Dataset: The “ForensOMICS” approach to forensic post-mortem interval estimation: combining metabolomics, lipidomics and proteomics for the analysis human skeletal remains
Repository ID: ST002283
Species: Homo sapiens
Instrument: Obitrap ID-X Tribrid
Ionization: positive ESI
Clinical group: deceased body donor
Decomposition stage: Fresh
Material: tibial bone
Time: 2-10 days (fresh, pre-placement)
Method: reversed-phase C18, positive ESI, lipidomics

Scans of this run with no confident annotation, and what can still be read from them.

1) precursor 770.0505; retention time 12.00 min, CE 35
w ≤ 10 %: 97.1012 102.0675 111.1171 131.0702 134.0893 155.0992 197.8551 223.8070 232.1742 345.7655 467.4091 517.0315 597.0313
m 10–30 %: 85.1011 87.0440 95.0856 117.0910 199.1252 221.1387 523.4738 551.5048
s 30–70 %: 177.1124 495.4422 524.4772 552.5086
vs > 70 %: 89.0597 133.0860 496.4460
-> Fragments with one fitting formula: 89.0597 C4H9O2+, 87.0440 C4H7O2+, 85.1011 C6H13+. The spectrum may be mixed.

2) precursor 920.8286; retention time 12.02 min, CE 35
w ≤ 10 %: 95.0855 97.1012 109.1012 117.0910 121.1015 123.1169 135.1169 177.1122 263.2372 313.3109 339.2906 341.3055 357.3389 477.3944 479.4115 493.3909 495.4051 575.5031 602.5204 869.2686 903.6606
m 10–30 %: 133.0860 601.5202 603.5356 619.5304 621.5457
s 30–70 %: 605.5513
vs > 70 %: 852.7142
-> Assigned ions: 621.5457 C39H73O5+, 619.5304 C39H71O5+, 605.5513 C39H73O4+, 603.5356 C39H71O4+, 313.3109 C20H41O2+, 95.0855 C7H11+. Composition C57H110NO7+; not identified further. The spectrum may be mixed.

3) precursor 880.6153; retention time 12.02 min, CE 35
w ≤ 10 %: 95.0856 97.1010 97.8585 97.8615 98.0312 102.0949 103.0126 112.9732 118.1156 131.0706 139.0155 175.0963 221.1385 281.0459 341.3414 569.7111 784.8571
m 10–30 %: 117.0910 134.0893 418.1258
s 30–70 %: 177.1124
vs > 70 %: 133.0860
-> Fragments with one fitting formula: 131.0706 C6H11O3+, 117.0910 C6H13O2+, 97.1010 C7H13+. The spectrum may be mixed.

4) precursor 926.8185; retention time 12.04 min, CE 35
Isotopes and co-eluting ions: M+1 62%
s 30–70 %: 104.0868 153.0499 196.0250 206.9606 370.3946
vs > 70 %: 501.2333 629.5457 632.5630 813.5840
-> Fragment formulas: 632.5630 C40H74NO4+, 196.0250 C8H6NO5+. Best ion formula, uncertain: C59H108NO6+.

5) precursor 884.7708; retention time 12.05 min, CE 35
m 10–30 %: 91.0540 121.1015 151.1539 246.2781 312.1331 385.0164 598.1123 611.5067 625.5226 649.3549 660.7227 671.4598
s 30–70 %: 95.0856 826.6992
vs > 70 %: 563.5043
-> Fragments: 563.5043 C36H67O4+, 121.1015 C9H13+, 95.0856 C7H11+, 91.0540 C7H7+. Likely formula C56H98O6 ([M+NH4]+, ion C56H102NO6+).

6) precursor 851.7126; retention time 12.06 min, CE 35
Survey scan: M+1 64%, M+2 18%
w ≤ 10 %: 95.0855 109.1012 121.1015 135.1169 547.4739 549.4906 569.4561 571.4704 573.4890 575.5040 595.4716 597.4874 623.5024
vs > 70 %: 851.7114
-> Assigned ions: 595.4716 C37H64NaO4+, 573.4890 C37H65O4+, 547.4739 C35H63O4+, 95.0855 C7H11+. Likely formula C53H96O6 ([M+Na]+, ion C53H96NaO6+). Class: Glycerolipids. (p = 0.90)

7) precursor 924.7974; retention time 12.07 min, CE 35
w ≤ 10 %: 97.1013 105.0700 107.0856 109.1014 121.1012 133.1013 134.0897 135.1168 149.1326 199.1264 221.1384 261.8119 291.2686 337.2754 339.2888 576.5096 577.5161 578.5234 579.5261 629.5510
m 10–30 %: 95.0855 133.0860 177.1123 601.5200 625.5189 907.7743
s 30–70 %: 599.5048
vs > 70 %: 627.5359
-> Fragments with one fitting formula: 121.1012 C9H13+, 109.1014 C8H13+, 95.0855 C7H11+. The spectrum may be mixed.

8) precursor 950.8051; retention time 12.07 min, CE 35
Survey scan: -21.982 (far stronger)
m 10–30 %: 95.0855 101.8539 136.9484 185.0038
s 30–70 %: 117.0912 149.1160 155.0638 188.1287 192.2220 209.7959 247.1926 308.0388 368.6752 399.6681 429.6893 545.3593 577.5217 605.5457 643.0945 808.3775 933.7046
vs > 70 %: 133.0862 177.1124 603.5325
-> Fragments with one fitting formula: 117.0912 C6H13O2+, 95.0855 C7H11+.

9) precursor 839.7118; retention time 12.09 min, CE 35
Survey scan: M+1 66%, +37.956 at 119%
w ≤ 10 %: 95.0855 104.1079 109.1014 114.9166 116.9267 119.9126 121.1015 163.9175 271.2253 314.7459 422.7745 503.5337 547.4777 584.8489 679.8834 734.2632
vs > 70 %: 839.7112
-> Composition C52H96NaO6+; not identified further. Another ion of the same compound would help confirm this.

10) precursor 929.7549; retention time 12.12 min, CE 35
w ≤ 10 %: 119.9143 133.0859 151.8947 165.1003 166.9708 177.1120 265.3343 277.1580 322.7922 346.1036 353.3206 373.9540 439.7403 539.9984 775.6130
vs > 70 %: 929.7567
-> Best ion formula, uncertain: C59H102NaO6+. A better scan would help confirm this. The spectrum may be mixed.

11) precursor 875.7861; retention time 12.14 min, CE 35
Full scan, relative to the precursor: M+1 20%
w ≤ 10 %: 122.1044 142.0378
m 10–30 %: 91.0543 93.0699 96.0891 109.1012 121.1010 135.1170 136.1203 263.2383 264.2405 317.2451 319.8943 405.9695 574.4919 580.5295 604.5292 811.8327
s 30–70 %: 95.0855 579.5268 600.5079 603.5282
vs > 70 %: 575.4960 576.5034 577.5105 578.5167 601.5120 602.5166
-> Main product ions: 602.5166 C38H68NO4+, 578.5167 C36H68NO4+, 95.0855 C7H11+. Best ion formula, uncertain: C54H103N2O6+.

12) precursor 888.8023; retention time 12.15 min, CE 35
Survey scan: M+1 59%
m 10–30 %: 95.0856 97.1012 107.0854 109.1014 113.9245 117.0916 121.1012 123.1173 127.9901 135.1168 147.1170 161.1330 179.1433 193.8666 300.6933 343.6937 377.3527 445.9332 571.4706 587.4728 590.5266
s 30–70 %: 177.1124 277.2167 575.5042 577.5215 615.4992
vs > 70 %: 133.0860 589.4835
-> Assigned ions: 589.4835 C37H65O5+, 277.2167 C18H29O2+. Best ion formula, uncertain: C56H106NO6+.

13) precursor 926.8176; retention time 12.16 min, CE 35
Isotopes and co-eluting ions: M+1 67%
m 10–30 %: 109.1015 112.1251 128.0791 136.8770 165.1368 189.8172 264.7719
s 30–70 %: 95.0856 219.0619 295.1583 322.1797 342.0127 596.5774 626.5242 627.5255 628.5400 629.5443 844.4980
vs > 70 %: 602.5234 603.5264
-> Fragments: 596.5774 C41H74NO+, 322.1797 C21H24NO2+, 109.1015 C8H13+, 95.0856 C7H11+. Composition C59H108NO6+; not identified further.

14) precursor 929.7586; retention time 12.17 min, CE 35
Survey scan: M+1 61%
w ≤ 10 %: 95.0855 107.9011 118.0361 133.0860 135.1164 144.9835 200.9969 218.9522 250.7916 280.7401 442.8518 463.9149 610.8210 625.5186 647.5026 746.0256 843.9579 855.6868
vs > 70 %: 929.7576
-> Best ion formula, uncertain: C61H101O6+. A better scan would help confirm this.

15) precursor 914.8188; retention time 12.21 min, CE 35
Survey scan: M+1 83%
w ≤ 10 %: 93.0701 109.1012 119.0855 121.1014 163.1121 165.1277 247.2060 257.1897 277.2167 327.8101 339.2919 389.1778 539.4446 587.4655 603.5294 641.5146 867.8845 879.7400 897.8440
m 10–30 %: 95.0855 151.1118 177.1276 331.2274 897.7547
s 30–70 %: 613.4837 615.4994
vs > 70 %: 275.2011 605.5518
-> Fragments: 615.4994 C39H67O5+, 605.5518 C39H73O4+, 275.2011 C18H27O2+, 177.1276 C12H17O+. Best ion formula, uncertain: C58H108NO6+. (p = 0.67)

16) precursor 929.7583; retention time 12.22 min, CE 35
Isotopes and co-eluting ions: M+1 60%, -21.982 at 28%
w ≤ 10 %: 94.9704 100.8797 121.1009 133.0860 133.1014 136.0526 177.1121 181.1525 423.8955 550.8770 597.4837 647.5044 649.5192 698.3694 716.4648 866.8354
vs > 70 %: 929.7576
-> Best ion formula, uncertain: C61H101O6+. A better scan would help confirm this.

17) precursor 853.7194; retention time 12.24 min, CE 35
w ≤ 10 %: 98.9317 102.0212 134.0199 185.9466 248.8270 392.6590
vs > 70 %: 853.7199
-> Best ion formula, uncertain: C55H95O6+. What was isolated is the M+2 isotope of that ion.

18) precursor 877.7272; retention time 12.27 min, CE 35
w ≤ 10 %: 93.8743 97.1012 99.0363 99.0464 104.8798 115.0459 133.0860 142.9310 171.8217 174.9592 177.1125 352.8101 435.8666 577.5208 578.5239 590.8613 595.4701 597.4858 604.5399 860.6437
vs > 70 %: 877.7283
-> Best ion formula, uncertain: C57H97O6+. A better scan would help confirm this. The spectrum may be mixed.

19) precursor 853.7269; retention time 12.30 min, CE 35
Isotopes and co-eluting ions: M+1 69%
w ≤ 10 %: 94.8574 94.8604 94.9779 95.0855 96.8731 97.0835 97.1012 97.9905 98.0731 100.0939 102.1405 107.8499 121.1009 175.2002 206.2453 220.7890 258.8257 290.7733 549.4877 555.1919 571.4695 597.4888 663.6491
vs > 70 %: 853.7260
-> Composition C53H98NaO6+; not identified further. Another ion of the same compound would help confirm this.
